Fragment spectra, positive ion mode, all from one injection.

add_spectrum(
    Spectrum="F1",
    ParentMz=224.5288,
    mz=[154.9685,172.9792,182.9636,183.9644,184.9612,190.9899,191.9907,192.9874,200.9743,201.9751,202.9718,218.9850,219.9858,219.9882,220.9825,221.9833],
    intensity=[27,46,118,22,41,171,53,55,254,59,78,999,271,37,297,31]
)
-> Reads as inorganic or metal-containing ion. (p = 0.80). tR 88 s.

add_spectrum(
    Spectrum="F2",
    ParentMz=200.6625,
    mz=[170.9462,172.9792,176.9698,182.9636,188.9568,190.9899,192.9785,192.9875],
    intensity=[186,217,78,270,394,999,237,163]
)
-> Reads as inorganic or metal-containing ion. (p = 0.65). tR 90 s.

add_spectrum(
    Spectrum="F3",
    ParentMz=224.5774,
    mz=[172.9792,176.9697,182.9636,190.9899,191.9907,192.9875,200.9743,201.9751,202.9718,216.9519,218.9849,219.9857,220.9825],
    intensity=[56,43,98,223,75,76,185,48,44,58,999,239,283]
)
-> Reads as inorganic or metal-containing ion. (p = 0.65). tR 93 s.

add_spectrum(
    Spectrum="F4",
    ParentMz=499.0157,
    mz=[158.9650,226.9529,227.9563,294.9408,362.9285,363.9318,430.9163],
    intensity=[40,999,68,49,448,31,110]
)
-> Reads as inorganic or metal-containing ion. (p = 0.80). tR 105 s.

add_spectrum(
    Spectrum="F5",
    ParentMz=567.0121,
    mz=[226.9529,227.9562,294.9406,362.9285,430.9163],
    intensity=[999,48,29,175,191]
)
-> Reads as inorganic or metal-containing ion. (p = 0.65). tR 106 s.

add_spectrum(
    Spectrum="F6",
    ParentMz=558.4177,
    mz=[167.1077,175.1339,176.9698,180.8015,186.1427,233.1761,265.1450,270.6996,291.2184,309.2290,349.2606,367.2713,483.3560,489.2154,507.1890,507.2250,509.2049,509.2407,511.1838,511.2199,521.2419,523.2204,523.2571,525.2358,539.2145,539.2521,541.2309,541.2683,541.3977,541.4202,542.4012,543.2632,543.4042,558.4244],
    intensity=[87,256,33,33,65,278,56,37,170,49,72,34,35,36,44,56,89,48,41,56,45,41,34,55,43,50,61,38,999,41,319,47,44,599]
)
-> Tentatively PPG (9), CC(O)COC(C)COC(C)COC(C)COC(C)COC(C)COC(C)COC(C)COC(C)CO or a related isomer (C27H56O10, [M+NH4]+). (p = 0.50). tR 698 s.
Peak formulas, by exact mass: 167.1077 C10H15O2+; 175.1339 C9H19O3+; 233.1761 C12H25O4+; 265.1450 C15H21O4+; 291.2184 C15H31O5+; 309.2290 C15H33O6+; 541.3977 C27H57O10+ (NH3 lost); 558.4244 precursor
Chance of each structure for C27H56O10 [M+NH4]+: PPG (9), CC(O)COC(C)COC(C)COC(C)COC(C)COC(C)COC(C)COC(C)COC(C)CO, p=16%; none of these, p=84%

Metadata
Listed for the study as a whole: Synechococcus, environmental samples
Mass spectrometer: solariX
Preparation in this study: Solid-phase extraction of DOM (PPL), LC-MS/MS in positive mode on a solariX instrument.
Material: marine dissolved organic matter extract
Method: positive mode MS2, solariX
Study: DOM Interlab-LCMS 2021- Lab 023
